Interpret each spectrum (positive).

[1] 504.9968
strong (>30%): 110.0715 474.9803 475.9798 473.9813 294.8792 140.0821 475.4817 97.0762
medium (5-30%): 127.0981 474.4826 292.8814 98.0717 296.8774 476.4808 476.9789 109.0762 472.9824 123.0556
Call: Fragments with one fitting formula: 109.0762 C6H9N2+, 97.0762 C5H9N2+. Observed at 6.1 min.

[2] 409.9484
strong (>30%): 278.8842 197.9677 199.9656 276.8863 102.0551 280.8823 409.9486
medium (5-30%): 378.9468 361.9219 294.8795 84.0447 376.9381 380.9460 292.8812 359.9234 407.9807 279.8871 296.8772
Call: Likely inorganic or metal-containing ion. (p = 0.80). Observed at 6.1 min.

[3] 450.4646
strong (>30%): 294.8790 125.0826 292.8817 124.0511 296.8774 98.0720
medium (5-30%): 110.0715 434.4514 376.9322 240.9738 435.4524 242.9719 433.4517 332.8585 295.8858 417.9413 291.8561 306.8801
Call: Not annotated. Observed at 6.2 min.

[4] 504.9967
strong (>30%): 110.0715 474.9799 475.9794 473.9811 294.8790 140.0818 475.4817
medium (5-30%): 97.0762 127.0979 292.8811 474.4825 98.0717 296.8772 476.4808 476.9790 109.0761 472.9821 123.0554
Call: Fragments with one fitting formula: 123.0554 C6H7N2O+, 109.0761 C6H9N2+, 97.0762 C5H9N2+. Observed at 6.2 min.

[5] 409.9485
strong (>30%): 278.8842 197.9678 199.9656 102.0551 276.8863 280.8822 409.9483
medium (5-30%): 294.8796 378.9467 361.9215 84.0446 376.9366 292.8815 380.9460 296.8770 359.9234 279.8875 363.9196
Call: Likely inorganic or metal-containing ion. (p = 0.80). Observed at 6.2 min.

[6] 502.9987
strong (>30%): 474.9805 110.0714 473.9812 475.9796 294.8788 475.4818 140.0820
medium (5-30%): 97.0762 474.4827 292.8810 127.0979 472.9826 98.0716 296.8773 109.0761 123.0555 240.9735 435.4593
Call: Fragments with one fitting formula: 123.0555 C6H7N2O+, 109.0761 C6H9N2+, 97.0762 C5H9N2+. Observed at 6.2 min.

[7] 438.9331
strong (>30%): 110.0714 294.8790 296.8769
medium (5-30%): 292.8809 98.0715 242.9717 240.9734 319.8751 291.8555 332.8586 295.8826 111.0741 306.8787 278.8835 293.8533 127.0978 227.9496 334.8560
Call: Likely inorganic or metal-containing ion. (p = 0.80). Observed at 6.2 min.

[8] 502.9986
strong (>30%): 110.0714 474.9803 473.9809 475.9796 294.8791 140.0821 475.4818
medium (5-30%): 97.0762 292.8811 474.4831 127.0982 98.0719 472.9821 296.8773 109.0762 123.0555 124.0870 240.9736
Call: Fragments with one fitting formula: 109.0762 C6H9N2+, 97.0762 C5H9N2+. Observed at 6.2 min.

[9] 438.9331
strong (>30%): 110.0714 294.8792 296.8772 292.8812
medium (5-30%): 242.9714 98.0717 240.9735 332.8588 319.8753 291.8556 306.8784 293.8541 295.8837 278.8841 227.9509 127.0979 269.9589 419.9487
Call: Likely inorganic or metal-containing ion. (p = 0.80). Observed at 6.2 min.

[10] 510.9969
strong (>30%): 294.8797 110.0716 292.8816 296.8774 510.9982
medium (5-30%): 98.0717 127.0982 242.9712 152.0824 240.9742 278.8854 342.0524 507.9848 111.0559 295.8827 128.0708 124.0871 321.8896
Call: Fragments with one fitting formula: 128.0708 C6H10NO2+, 111.0559 C5H7N2O+. Observed at 6.2 min.

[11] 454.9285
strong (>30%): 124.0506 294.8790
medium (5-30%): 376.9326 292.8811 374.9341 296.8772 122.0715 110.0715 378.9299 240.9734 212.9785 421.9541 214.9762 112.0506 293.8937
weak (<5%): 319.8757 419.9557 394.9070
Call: Likely inorganic or metal-containing ion. (p = 0.80). Observed at 6.3 min.

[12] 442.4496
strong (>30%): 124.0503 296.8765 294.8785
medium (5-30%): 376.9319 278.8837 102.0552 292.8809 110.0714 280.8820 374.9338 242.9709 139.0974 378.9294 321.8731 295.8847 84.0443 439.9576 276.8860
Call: Fragments with one fitting formula: 139.0974 C6H11N4+, 102.0552 C4H8NO2+, 84.0443 C4H6NO+. Observed at 6.3 min.

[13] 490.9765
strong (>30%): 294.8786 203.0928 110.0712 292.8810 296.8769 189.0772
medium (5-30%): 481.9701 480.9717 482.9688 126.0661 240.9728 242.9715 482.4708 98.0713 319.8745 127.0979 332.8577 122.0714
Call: Not annotated. Observed at 6.3 min.

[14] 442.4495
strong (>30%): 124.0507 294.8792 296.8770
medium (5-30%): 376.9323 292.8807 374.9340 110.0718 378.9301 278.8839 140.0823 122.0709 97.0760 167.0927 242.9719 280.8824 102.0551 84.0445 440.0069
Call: Fragments with one fitting formula: 122.0709 C6H8N3+, 102.0551 C4H8NO2+, 97.0760 C5H9N2+, 84.0445 C4H6NO+. Observed at 6.3 min.

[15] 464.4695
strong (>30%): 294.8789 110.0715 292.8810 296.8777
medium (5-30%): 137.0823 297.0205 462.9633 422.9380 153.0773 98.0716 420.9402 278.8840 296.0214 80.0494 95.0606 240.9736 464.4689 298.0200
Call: Fragments with one fitting formula: 95.0606 C5H7N2+, 80.0494 C5H6N+. Observed at 6.4 min.

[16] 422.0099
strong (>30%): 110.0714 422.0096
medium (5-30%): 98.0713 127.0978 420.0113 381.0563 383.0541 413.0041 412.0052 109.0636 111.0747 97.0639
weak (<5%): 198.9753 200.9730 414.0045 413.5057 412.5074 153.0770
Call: No confident match or formula. Observed at 6.4 min.

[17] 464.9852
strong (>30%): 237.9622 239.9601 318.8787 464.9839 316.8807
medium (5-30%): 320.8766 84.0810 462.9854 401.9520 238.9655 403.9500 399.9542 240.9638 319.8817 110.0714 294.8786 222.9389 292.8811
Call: Likely inorganic or metal-containing ion. (p = 0.80). Observed at 6.4 min.

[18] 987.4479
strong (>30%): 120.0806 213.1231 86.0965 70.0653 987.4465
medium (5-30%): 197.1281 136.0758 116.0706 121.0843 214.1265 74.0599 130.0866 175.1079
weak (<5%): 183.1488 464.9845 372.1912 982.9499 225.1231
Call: Fragments with one fitting formula: 136.0758 C8H10NO+, 130.0866 C6H12NO2+, 120.0806 C8H10N+, 116.0706 C5H10NO2+, 86.0965 C5H12N+, 74.0599 C3H8NO+, 70.0653 C4H8N+. Observed at 6.4 min.

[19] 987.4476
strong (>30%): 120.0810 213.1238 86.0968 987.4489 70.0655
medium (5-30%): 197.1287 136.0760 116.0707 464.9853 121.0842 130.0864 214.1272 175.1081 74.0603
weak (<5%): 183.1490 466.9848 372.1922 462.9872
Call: Fragments with one fitting formula: 136.0760 C8H10NO+, 130.0864 C6H12NO2+, 120.0810 C8H10N+, 116.0707 C5H10NO2+, 86.0968 C5H12N+, 74.0603 C3H8NO+, 70.0655 C4H8N+. Observed at 6.4 min.

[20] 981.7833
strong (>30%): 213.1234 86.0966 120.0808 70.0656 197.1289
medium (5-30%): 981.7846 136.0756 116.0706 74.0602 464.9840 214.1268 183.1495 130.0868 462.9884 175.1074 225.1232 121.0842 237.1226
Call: Fragments with one fitting formula: 136.0756 C8H10NO+, 130.0868 C6H12NO2+, 120.0808 C8H10N+, 116.0706 C5H10NO2+, 86.0966 C5H12N+, 74.0602 C3H8NO+, 70.0656 C4H8N+. Observed at 6.4 min.

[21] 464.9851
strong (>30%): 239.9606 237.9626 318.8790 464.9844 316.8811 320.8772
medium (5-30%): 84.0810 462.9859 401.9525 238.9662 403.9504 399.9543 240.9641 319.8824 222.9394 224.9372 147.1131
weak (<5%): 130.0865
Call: Likely inorganic or metal-containing ion. (p = 0.80). Observed at 6.5 min.

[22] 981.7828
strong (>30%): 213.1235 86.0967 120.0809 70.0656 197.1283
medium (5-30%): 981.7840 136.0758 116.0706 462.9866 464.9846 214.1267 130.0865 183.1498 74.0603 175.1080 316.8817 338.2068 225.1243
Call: Fragments with one fitting formula: 136.0758 C8H10NO+, 130.0865 C6H12NO2+, 120.0809 C8H10N+, 116.0706 C5H10NO2+, 86.0967 C5H12N+, 74.0603 C3H8NO+, 70.0656 C4H8N+. Observed at 6.5 min.

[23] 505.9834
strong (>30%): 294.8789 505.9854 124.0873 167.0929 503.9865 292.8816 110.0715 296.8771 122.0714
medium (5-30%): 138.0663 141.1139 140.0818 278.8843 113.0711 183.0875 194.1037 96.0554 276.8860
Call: Fragments with one fitting formula: 113.0711 C5H9N2O+. Observed at 6.5 min.

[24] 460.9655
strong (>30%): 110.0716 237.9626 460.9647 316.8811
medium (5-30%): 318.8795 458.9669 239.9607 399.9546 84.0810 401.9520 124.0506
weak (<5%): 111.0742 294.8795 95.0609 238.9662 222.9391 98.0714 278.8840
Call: Likely inorganic or metal-containing ion. (p = 0.80). Observed at 6.5 min.

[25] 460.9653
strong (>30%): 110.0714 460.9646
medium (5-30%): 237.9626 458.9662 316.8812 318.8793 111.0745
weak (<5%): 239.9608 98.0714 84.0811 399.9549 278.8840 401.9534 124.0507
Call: Likely inorganic or metal-containing ion. This scan alone may not settle the call. (p = 0.78). Observed at 6.5 min.

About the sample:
Organism or sample type: Iotrochota (sponge)
Material: frozen sponge tissue
Setting: Solomon Islands
Method: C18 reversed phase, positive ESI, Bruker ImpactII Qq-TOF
Extract: dichloromethane-methanol (1:1)
Title: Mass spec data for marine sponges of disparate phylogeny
Tags: Marine sponge, Natural products
